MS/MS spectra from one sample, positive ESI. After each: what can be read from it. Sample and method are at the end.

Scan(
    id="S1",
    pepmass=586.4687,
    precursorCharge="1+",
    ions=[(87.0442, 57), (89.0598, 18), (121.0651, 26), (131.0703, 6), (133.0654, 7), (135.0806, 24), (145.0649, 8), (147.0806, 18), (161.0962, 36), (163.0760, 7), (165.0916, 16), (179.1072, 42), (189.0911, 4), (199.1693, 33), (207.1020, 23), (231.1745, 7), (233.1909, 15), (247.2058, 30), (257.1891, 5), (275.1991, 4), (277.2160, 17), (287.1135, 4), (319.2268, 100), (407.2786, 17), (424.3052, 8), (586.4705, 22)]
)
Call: By mass alone: 165.0916 C10H13O2+, 135.0806 C9H11O+, 131.0703 C6H11O3+, 121.0651 C8H9O+, 89.0598 C4H9O2+, 87.0442 C4H7O2+. Possible markers: 89.0598 (polyethylene glycol unit). No confident formula. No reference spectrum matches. RT = 12.0 min

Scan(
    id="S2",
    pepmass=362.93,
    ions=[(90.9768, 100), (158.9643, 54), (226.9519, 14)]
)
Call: Probably not a sample metabolite as such: salt cluster ion, C2H9O10SNa6+. RT = 11.7 min

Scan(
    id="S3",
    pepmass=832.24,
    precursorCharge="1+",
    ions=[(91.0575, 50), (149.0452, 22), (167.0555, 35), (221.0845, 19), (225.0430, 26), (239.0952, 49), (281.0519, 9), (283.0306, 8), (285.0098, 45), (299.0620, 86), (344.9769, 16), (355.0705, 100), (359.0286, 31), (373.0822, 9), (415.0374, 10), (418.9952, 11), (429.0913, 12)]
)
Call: Likely siloxane background ion. RT = 11.2 min

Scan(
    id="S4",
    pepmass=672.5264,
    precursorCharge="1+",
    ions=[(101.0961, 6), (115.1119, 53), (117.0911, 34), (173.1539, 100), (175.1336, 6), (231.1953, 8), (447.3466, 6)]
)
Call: By mass alone: 173.1539 C10H21O2+, 117.0911 C6H13O2+, 115.1119 C7H15O+, 101.0961 C6H13O+. No confident formula. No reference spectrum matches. RT = 10.9 min

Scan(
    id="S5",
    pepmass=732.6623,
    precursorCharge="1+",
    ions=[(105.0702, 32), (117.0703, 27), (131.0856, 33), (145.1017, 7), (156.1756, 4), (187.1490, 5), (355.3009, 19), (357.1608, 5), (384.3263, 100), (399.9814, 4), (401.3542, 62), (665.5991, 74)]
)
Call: By mass alone: 145.1017 C11H13+, 131.0856 C10H11+, 117.0703 C9H9+, 105.0702 C8H9+. No confident formula. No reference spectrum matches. RT = 12.1 min

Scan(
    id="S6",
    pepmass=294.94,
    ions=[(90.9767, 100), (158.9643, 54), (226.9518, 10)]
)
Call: Likely inorganic or metal-containing ion. RT = 11.8 min

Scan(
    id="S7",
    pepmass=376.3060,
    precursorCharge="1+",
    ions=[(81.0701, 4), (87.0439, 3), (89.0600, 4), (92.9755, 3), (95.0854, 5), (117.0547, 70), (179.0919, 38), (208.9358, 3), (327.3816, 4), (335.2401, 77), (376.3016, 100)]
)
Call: By mass alone: 117.0547 C5H9O3+, 95.0854 C7H11+, 89.0600 C4H9O2+. No confident formula. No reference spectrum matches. RT = 11.0 min

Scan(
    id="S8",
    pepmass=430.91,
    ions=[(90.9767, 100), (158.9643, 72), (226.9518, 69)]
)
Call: Likely inorganic or metal-containing ion. RT = 11.8 min

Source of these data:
Source given for the study: environmental samples
Instrument: Q Exactive
Sample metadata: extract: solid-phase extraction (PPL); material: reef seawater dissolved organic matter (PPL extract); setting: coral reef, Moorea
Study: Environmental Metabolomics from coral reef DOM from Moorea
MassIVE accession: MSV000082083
